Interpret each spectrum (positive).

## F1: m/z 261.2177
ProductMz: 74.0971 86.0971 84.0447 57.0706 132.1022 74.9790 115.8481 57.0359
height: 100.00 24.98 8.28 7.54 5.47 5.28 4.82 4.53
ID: Ion formula probably C13H29N2O3+. Elutes at 4.8 min.
Peak assignments: 57.0706: C4H9+; 74.0971: C4H12N+; 84.0447: C4H6NO+; 86.0971: C5H12N+; 132.1022: C6H14NO2+

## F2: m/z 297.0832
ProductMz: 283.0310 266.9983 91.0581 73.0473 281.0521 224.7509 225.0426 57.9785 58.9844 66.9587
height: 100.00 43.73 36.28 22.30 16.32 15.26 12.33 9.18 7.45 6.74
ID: Probably not a sample metabolite as such: iron adduct ion, FeC10H25O4S+. Elutes at 4.9 min.

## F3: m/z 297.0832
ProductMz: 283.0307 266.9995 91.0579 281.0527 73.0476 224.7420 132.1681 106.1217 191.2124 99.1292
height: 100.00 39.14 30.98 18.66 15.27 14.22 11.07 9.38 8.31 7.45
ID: Probably not a sample metabolite as such: iron adduct ion, FeC10H25O4S+. Elutes at 5.8 min.

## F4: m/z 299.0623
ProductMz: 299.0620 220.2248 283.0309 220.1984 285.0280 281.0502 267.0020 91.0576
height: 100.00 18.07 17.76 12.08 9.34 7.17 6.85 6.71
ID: Likely metal adduct ion. Elutes at 7.2 min.

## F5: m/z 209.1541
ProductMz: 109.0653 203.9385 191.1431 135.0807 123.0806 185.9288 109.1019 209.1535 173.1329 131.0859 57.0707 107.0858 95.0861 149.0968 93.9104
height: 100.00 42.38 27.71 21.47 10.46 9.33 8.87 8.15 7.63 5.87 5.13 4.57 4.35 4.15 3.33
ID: Likely formula C13H20O2 ([M+H]+, ion C13H21O2+). Elutes at 7.4 min.
Peak assignments: 57.0707: C4H9+; 95.0861: C7H11+; 107.0858: C8H11+; 109.0653: C7H9O+; 109.1019: C8H13+; 123.0806: C8H11O+; 131.0859: C10H11+; 135.0807: C9H11O+; 149.0968: C10H13O+; 173.1329: C13H17+; 191.1431: C13H19O+; 209.1535: C13H21O2+ precursor

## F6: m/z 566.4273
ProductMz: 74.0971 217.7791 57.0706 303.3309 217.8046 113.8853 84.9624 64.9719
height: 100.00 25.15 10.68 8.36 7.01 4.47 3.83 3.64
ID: By mass alone: 74.0971 C4H12N+. Formula candidates: C29H60NO9+ (34% of fragment height). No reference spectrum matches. Elutes at 11.7 min.

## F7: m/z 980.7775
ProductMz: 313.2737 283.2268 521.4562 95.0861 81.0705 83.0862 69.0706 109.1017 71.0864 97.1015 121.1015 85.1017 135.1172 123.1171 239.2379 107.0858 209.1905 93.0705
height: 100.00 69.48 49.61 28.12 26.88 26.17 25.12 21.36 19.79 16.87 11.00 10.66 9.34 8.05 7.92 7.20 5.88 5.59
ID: By mass alone: 135.1172 C10H15+, 123.1171 C9H15+, 121.1015 C9H13+, 109.1017 C8H13+, 107.0858 C8H11+, 97.1015 C7H13+, 95.0861 C7H11+, 93.0705 C7H9+, 85.1017 C6H13+, 83.0862 C6H11+, 81.0705 C6H9+, 69.0706 C5H9+. Formula: undetermined. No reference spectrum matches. Elutes at 12.3 min.

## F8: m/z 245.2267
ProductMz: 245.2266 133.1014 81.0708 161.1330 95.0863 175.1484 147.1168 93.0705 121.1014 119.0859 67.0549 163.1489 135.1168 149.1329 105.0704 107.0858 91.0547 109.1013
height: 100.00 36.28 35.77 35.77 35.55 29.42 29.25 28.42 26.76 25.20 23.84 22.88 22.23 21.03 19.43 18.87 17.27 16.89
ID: By mass alone: 163.1489 C12H19+, 161.1330 C12H17+, 149.1329 C11H17+, 135.1168 C10H15+, 133.1014 C10H13+, 121.1014 C9H13+, 119.0859 C9H11+, 109.1013 C8H13+, 107.0858 C8H11+, 105.0704 C8H9+, 95.0863 C7H11+, 93.0705 C7H9+, 91.0547 C7H7+, 67.0549 C5H7+. Formula: undetermined. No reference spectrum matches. Elutes at 12.3 min.

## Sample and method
Source: Synechococcus elongatus
MS platform: Q Exactive HF
Run details: extract: 80% methanol; treatment: CutA protein flow injection; genotype: cutA knockout
Title: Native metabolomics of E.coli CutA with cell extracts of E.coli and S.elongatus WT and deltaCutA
